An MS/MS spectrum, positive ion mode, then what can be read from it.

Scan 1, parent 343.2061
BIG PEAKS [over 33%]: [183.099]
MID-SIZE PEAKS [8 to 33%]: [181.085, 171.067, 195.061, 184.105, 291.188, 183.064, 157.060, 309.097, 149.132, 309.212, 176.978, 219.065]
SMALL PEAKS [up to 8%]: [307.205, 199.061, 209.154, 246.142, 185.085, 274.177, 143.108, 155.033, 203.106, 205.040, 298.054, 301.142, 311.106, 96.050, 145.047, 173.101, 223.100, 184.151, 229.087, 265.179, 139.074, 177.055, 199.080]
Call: Small ions: 149.132 C11H17+, 143.108 C8H15O2+. Eluted at 0.8 min.

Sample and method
Listed for the study as a whole: Homo sapiens, environmental samples
MS platform: maXis
Preparation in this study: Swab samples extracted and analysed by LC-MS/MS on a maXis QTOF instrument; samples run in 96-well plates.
Sample: material: house floor surface
Data set: Amazon skin and environmental samples
Tags: Amazon, skin, environment
MassIVE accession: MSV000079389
